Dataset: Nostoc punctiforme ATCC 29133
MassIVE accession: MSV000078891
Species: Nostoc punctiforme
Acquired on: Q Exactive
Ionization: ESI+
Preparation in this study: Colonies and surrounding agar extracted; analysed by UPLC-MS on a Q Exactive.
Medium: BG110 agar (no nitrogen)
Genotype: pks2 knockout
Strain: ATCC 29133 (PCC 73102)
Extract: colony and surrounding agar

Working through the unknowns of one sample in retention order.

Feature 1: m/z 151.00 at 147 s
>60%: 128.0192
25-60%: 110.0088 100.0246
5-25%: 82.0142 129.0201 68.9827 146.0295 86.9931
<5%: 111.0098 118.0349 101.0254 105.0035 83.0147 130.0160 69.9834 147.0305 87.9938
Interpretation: Likely magnesium adduct ion: MgC3H8O3Cl+.

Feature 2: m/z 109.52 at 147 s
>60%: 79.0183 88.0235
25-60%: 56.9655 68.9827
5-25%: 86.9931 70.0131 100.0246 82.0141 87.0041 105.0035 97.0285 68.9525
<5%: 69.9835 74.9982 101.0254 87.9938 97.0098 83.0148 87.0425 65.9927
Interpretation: Not annotated.

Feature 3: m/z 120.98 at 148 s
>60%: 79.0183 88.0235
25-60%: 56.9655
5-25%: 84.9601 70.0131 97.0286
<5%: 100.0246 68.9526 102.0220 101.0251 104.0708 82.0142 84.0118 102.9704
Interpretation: Unknown.

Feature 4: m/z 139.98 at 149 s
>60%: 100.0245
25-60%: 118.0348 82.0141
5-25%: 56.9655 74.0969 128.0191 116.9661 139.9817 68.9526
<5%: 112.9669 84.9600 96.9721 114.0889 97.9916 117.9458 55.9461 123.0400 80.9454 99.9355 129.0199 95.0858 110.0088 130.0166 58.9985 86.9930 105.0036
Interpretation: Reads as inorganic or metal-containing ion. A better scan would help confirm this.

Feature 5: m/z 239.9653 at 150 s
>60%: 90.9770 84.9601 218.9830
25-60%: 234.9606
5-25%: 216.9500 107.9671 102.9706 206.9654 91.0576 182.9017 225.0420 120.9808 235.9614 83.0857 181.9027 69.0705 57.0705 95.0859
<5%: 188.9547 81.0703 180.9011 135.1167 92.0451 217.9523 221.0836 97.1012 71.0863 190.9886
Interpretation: Reads as inorganic or metal-containing ion.

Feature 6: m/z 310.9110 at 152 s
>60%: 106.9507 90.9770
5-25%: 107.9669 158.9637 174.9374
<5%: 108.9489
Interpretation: Reads as inorganic or metal-containing ion.

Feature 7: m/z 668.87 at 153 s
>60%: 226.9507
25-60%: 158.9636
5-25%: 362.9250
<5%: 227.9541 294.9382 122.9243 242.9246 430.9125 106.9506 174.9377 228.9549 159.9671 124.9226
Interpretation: Reads as inorganic or metal-containing ion.

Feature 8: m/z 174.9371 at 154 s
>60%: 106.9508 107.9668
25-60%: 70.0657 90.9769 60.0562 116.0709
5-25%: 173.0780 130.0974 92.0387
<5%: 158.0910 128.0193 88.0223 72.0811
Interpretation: Likely salt cluster ion: C2H2O4Na2K+.

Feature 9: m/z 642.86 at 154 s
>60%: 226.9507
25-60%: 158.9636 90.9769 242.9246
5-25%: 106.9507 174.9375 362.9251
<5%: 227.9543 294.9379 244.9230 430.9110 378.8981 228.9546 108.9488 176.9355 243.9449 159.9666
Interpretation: Reads as inorganic or metal-containing ion.

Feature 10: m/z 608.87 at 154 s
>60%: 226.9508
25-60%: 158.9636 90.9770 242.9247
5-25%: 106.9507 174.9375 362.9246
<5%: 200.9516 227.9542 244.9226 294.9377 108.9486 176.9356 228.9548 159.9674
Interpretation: Reads as inorganic or metal-containing ion.

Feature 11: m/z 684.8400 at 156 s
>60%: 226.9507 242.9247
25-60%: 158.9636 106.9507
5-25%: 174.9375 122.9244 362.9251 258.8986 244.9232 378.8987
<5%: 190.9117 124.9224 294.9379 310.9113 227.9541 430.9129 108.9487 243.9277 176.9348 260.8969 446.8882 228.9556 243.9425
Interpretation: Reads as inorganic or metal-containing ion.

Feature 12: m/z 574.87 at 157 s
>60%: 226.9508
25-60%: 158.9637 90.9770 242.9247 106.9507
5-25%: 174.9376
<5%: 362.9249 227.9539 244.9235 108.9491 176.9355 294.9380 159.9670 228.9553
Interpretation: Reads as inorganic or metal-containing ion.

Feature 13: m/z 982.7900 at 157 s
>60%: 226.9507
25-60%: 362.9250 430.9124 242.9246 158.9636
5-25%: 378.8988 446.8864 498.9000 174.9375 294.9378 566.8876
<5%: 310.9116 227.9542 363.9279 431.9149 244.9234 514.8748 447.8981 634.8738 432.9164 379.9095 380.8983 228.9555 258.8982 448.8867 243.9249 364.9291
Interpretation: Likely salt cluster ion: C13H18O27Na13K2+.

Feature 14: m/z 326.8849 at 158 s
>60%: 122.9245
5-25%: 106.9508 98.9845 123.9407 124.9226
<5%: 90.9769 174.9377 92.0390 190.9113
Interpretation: Reads as inorganic or metal-containing ion.

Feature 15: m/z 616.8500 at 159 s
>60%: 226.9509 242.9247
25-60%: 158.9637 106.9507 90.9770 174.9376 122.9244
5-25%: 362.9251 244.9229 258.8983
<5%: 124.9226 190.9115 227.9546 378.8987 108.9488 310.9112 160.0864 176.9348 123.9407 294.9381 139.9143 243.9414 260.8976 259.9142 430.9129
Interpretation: Reads as inorganic or metal-containing ion.

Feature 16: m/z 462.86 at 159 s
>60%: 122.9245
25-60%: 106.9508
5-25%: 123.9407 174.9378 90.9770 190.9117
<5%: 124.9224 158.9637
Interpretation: Reads as inorganic or metal-containing ion.

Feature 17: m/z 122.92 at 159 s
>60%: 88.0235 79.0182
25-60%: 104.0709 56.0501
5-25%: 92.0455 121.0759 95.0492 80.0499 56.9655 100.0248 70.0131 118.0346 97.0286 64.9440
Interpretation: No annotation.

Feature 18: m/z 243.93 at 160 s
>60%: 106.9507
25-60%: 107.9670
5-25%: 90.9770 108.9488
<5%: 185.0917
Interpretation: Reads as inorganic or metal-containing ion.

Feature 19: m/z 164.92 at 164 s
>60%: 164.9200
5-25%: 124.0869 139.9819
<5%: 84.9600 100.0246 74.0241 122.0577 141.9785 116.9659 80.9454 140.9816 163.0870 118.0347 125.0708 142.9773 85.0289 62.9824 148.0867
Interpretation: Not annotated.
